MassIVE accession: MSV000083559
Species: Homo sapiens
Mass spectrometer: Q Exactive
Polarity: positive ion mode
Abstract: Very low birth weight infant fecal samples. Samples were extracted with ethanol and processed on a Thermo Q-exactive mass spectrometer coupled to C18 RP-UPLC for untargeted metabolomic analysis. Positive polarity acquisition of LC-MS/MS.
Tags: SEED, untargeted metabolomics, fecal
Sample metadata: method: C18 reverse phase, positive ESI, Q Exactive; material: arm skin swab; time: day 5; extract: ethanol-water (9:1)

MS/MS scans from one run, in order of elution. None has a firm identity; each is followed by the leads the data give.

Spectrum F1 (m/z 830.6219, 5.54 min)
**above 40% of base peak** 311.294 [C20H39O2+]
**10-40%** 89.060 [C4H9O2+]; 133.086 [C6H13O3+]; 312.297
**below 10%** 57.070 [C4H9+]; 71.086 [C5H11+]; 85.101 [C6H13+]; 87.044 [C4H7O2+]; 177.112 [C8H17O4+]
[M+NH4]+ of C42H84O14; probably CCCCCCCCCCCCCCCCCC(=O)OCCOCCOCCOCCOCCOCCOCCOCCOCCOCCOCCOCCO or a near isomer. Class: Fatty Acyls.
Structure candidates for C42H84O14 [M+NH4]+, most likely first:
  CCCCCCCCCCCCCCCCCC(=O)OCCOCCOCCOCCOCCOCCOCCOCCOCCOCCOCCOCCO, p=73%
  other, p=27%

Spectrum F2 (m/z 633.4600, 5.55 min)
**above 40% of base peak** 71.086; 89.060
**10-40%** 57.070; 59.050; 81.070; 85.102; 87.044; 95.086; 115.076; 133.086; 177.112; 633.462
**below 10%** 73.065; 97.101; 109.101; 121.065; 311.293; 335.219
Small ions: 115.076 C6H11O2+, 109.101 C8H13+, 97.101 C7H13+, 95.086 C7H11+, 89.060 C4H9O2+, 87.044 C4H7O2+, 85.102 C6H13+, 81.070 C6H9+, 73.065 C4H9O+, 71.086 C5H11+, 59.050 C3H7O+, 57.070 C4H9+. Often a marker: 89.060 (polyethylene glycol unit); isomers are possible. Formula candidates: C34H65O10+ (score 0.17, explains 93%).

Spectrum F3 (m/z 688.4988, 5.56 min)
**above 40% of base peak** 59.050 [C3H7O+]; 125.096 [C8H13O+]; 189.112 [C9H17O4+]; 227.128 [C12H19O4+]
**10-40%** 57.034 [C3H5O+]; 57.070 [C4H9+]; 71.086 [C5H11+]; 81.070 [C6H9+]; 83.086 [C6H11+]; 85.101 [C6H13+]; 87.044 [C4H7O2+]; 89.060; 95.086 [C7H11+]; 97.101 [C7H13+]; 133.086; 397.222; 415.234 [C21H35O8+]; 483.368 [C28H51O6+]
Ion formula probably C37H70NO10+.

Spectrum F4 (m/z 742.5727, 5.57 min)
**above 40% of base peak** 311.294 [C20H39O2+]
**10-40%** 59.050 [C3H7O+]; 71.086 [C5H11+]; 89.060 [C4H9O2+]; 133.086 [C6H13O3+]; 312.297
**below 10%** 57.034 [C3H5O+]; 57.070 [C4H9+]; 85.101 [C6H13+]; 87.044 [C4H7O2+]; 95.086 [C7H11+]; 117.091 [C6H13O2+]; 177.113 [C8H17O4+]
[M+NH4]+ of C38H76O12; a weak lead is CCCCCCCCCCCCCCCCCC(=O)OCCOCCOCCOCCOCCOCCOCCOCCOCCOCCO or something close to it. Class: Fatty Acyls.
Structure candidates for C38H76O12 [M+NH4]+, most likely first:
  CCCCCCCCCCCCCCCCCC(=O)OCCOCCOCCOCCOCCOCCOCCOCCOCCOCCO, p=64%
  other, p=36%

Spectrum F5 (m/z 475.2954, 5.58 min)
**above 40% of base peak** 251.047 [C12H12O4P+]; 307.109 [C16H20O4P+]; 363.172 [C20H28O4P+]
**10-40%** 57.070 [C4H9+]; 219.100; 364.175; 419.234 [C24H36O4P+]
**below 10%** 252.050; 308.112; 420.238
C28H44O4P+; most likely C28H43O4P as [M+H]+. No structure assigned. Class: Organic phosphoric acids and derivatives.
Structure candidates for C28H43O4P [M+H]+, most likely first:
  bis(2,4-ditert-butylphenyl) hydrogen phosphate, CC(C)(C)c1ccc(OP(=O)(O)Oc2ccc(C(C)(C)C)cc2C(C)(C)C)c(C(C)(C)C)c1, p=30%
  bis(2,6-ditert-butylphenyl) hydrogen phosphate, CC(C)(C)c1cccc(C(C)(C)C)c1OP(=O)(O)Oc1c(C(C)(C)C)cccc1C(C)(C)C, p=7%
  CC(C)(C)CC(C)(C)c1ccc(OP(=O)(O)Oc2ccc(C(C)(C)CC(C)(C)C)cc2)cc1, p=4%
  bis(3,5-ditert-butylphenyl) hydrogen phosphate, CC(C)(C)c1cc(OP(=O)(O)Oc2cc(C(C)(C)C)cc(C(C)(C)C)c2)cc(C(C)(C)C)c1, p=3%
  other, p=56%

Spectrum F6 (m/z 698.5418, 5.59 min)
**above 40% of base peak** 59.050 [C3H7O+]; 89.060 [C4H9O2+]; 311.294 [C20H39O2+]
**10-40%** 57.034 [C3H5O+]; 57.070 [C4H9+]; 71.086 [C5H11+]; 81.031; 81.070 [C6H9+]; 83.086 [C6H11+]; 85.101 [C6H13+]; 87.044 [C4H7O2+]; 95.086 [C7H11+]; 117.091 [C6H13O2+]; 133.086 [C6H13O3+]; 175.133 [C9H19O3+]; 312.296
**below 10%** 107.085 [C8H11+]; 447.347
C36H76NO11+; most likely C36H72O11 as [M+NH4]+. No structure assigned.

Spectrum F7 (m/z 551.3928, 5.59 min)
**above 40% of base peak** 551.392 [C30H56NaO7+ (precursor)]
**10-40%** 89.060; 211.094 [C9H16NaO4+]
**below 10%** 57.070 [C4H9+]; 69.070 [C5H9+]; 71.086 [C5H11+]; 81.070 [C6H9+]; 83.086 [C6H11+]; 85.101 [C6H13+]; 87.044 [C4H7O2+]; 95.086 [C7H11+]; 97.101 [C7H13+]; 109.101 [C8H13+]; 121.101 [C9H13+]; 133.086; 267.120 [C12H20NaO5+]; 311.294 [C20H39O2+]; 341.306 [C21H41O3+]
Ion formula probably C30H56NaO7+.

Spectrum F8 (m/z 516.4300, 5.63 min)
**above 40% of base peak** 57.070 [C4H9+]; 81.070 [C6H9+]; 123.117 [C9H15+]; 243.160 [C13H23O4+]; 251.047; 307.108; 313.273 [C19H37O3+]; 363.172; 481.389 [C29H53O5+]
**10-40%** 71.086 [C5H11+]; 83.086 [C6H11+]; 95.085 [C7H11+]; 109.101 [C8H13+]; 133.101 [C10H13+]; 187.133 [C10H19O3+]; 364.177; 419.232; 482.393
Ion formula probably C29H58NO6+.
